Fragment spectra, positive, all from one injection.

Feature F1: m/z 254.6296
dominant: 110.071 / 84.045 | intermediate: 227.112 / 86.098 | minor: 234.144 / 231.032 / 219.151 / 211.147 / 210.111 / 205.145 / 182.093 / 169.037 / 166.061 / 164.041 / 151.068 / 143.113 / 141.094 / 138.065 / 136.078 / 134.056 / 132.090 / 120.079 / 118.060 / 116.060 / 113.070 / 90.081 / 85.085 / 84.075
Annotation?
Formula: undetermined. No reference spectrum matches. Eluted at 1.9 min.

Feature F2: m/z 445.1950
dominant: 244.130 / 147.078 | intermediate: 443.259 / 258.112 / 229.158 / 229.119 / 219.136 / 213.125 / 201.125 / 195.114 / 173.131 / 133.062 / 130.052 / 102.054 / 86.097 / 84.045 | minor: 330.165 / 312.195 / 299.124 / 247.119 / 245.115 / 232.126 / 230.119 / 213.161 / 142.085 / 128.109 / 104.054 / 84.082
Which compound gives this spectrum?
Low-mass fragments fit 102.054 C4H8NO2+, 86.097 C5H12N+, 84.045 C4H6NO+. Formula: undetermined. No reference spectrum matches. Eluted at 1.9 min.

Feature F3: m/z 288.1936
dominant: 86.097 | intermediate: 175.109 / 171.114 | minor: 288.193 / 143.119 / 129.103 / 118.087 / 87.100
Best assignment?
Tentatively Ile-Gly-Val, CCC(C)C(N)C(=O)NCC(=O)NC(C(=O)O)C(C)C or a related isomer (C13H25N3O4, [M+H]+). Eluted at 1.9 min.
Chance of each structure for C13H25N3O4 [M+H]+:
  Ile-Gly-Val, CCC(C)C(N)C(=O)NCC(=O)NC(C(=O)O)C(C)C (56%)
  Leu-Gly-Val, CC(C)CC(N)C(=O)NCC(=O)NC(C(=O)O)C(C)C (6%)
  something else (38%)

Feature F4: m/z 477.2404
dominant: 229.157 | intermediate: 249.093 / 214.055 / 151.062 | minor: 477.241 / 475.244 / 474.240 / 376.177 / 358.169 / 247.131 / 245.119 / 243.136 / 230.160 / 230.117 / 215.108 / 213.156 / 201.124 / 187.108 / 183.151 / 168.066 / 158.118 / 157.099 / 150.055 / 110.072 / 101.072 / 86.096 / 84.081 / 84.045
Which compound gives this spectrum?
C20H37N4O7S+; most likely C20H36N4O7S as [M+H]+. No structure assigned. Likely class: Polypeptides. A better scan would help confirm this. Eluted at 1.9 min.
Chance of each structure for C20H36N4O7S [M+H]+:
  CCC(C)C(NC(=O)C1CCCN1C(=O)C(CCS(C)=O)NC(=O)C(N)C(C)O)C(=O)O (in silico) (7%)
  CC(C)CC(NC(=O)C1CCCN1C(=O)C(CCS(C)=O)NC(=O)C(N)C(C)O)C(=O)O (in silico) (3%)
  something else (90%)

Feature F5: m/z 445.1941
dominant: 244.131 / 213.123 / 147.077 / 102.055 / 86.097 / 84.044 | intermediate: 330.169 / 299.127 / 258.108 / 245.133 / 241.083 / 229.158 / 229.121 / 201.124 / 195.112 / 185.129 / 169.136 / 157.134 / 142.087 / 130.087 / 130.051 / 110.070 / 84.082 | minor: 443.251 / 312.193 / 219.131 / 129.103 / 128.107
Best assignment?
Low-mass fragments fit 130.087 C6H12NO2+, 130.051 C5H8NO3+, 102.055 C4H8NO2+, 86.097 C5H12N+, 84.044 C4H6NO+. Formula: undetermined. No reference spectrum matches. Eluted at 1.9 min.

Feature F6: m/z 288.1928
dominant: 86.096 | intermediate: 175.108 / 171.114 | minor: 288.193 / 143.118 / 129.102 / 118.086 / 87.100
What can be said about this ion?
Tentatively Ile-Gly-Val, CCC(C)C(N)C(=O)NCC(=O)NC(C(=O)O)C(C)C or a related isomer (C13H25N3O4, [M+H]+). Eluted at 1.9 min.
Chance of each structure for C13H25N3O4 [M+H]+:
  Ile-Gly-Val, CCC(C)C(N)C(=O)NCC(=O)NC(C(=O)O)C(C)C (56%)
  Leu-Gly-Val, CC(C)CC(N)C(=O)NCC(=O)NC(C(=O)O)C(C)C (6%)
  something else (38%)

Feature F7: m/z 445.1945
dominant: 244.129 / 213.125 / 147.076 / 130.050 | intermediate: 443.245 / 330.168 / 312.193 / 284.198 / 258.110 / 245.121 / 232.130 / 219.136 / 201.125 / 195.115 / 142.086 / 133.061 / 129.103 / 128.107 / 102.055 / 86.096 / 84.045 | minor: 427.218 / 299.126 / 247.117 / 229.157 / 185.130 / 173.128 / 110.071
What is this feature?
Low-mass fragments fit 147.076 C5H11N2O3+, 130.050 C5H8NO3+, 102.055 C4H8NO2+, 86.096 C5H12N+, 84.045 C4H6NO+. Formula: undetermined. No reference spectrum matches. Eluted at 1.9 min.

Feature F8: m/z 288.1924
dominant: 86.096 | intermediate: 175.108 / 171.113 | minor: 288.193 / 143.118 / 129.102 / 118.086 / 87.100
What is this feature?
Tentatively Ile-Gly-Val, CCC(C)C(N)C(=O)NCC(=O)NC(C(=O)O)C(C)C or a related isomer (C13H25N3O4, [M+H]+). Eluted at 1.9 min.
Chance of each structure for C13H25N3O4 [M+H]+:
  Ile-Gly-Val, CCC(C)C(N)C(=O)NCC(=O)NC(C(=O)O)C(C)C (56%)
  Leu-Gly-Val, CC(C)CC(N)C(=O)NCC(=O)NC(C(=O)O)C(C)C (6%)
  something else (38%)

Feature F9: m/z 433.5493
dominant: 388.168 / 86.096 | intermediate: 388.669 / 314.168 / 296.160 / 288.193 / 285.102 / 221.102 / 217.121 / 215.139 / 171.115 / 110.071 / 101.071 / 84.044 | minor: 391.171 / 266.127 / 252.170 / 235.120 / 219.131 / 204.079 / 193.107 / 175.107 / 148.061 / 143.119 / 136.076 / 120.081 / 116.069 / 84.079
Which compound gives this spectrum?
Low-mass fragments fit 120.081 C8H10N+, 110.071 C5H8N3+, 101.071 C4H9N2O+, 86.096 C5H12N+, 84.044 C4H6NO+. Formula: undetermined. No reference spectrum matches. Eluted at 2.0 min.

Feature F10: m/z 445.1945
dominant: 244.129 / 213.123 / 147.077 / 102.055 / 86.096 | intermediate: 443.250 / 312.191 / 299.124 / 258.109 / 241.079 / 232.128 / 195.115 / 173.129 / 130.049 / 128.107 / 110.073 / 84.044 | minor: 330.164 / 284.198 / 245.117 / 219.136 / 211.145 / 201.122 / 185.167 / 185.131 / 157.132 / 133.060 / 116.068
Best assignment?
Low-mass fragments fit 102.055 C4H8NO2+, 86.096 C5H12N+, 84.044 C4H6NO+. Formula: undetermined. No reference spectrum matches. Eluted at 2.0 min.

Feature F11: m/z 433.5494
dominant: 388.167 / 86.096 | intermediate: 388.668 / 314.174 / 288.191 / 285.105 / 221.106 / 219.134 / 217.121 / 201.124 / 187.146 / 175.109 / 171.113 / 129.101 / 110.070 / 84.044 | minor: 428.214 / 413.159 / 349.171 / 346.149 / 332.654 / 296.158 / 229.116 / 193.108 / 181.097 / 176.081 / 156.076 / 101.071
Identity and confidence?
Low-mass fragments fit 156.076 C6H10N3O2+, 101.071 C4H9N2O+, 86.096 C5H12N+, 84.044 C4H6NO+. Formula: undetermined. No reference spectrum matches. Eluted at 2.0 min.

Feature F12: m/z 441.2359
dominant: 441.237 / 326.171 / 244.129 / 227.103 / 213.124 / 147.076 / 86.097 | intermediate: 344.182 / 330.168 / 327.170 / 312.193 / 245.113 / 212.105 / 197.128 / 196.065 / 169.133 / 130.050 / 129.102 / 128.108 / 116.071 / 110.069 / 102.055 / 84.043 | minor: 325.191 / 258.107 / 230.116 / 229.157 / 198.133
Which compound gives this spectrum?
Neutral losses: C5H7NO3 to 312.193. C20H33N4O7+; most likely C20H32N4O7 as [M+H]+. No structure assigned. A better scan would help confirm this. Eluted at 2.0 min.

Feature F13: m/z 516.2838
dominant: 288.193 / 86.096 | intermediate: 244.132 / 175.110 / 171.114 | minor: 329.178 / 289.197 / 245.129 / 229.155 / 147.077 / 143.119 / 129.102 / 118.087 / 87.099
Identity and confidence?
Low-mass fragments fit 143.119 C7H15N2O+, 118.087 C5H12NO2+, 86.096 C5H12N+. Formula: undetermined. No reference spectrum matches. Eluted at 2.0 min.

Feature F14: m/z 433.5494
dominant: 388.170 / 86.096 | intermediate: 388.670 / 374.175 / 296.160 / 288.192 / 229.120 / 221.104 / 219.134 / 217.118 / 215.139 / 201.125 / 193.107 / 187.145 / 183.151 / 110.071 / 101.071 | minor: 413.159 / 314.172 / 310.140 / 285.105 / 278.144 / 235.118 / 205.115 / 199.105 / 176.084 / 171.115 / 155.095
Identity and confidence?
Low-mass fragments fit 110.071 C5H8N3+, 101.071 C4H9N2O+, 86.096 C5H12N+. Formula: undetermined. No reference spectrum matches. Eluted at 2.0 min.

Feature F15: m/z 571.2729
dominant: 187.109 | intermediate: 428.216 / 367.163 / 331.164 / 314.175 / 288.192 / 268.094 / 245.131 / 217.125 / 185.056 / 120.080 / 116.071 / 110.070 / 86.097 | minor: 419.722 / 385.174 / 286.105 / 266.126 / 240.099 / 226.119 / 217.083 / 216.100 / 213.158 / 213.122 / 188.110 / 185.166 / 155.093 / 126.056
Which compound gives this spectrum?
C24H39N6O10+; most likely C24H38N6O10 as [M+H]+. No structure assigned. A better scan would help confirm this. Eluted at 2.0 min.

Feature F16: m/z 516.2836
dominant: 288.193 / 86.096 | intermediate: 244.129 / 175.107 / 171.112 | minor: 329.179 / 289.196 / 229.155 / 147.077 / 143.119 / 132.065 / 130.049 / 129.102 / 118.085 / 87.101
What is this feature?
Low-mass fragments fit 143.119 C7H15N2O+, 86.096 C5H12N+. Formula: undetermined. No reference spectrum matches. Eluted at 2.0 min.

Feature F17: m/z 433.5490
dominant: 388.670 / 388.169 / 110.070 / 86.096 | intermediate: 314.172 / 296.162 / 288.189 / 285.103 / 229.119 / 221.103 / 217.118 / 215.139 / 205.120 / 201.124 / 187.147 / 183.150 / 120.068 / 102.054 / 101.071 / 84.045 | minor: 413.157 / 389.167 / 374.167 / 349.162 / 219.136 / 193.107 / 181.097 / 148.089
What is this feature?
Low-mass fragments fit 102.054 C4H8NO2+, 101.071 C4H9N2O+, 86.096 C5H12N+, 84.045 C4H6NO+. Formula: undetermined. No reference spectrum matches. Eluted at 2.0 min.

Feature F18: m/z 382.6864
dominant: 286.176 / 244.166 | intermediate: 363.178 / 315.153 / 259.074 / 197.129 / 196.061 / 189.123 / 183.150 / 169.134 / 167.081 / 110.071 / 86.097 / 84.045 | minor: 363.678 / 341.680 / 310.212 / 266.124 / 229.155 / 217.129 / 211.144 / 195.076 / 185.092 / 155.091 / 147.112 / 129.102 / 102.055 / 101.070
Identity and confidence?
Low-mass fragments fit 147.112 C6H15N2O2+, 110.071 C5H8N3+, 102.055 C4H8NO2+, 86.097 C5H12N+, 84.045 C4H6NO+. Formula: undetermined. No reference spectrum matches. Eluted at 2.1 min.

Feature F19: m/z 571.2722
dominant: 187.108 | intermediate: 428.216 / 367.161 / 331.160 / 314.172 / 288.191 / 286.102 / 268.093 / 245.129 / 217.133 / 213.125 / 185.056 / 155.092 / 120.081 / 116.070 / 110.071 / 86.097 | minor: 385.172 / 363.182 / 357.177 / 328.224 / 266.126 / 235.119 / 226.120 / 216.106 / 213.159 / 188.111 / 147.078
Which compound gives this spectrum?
C24H39N6O10+; most likely C24H38N6O10 as [M+H]+. No structure assigned. A better scan would help confirm this. Eluted at 2.1 min.

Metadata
Species: Escherichia coli
Mass spectrometer: maXis 4G
Preparation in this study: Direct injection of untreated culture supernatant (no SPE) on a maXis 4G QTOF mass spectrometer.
This injection: extract: untreated, no SPE; setting: American Gut bloom isolates; method: direct injection, maXis 4G; material: culture supernatant
Data set: AMG Bloom Attack untreated supernatant
Tags: bloom, bacteria, cultures
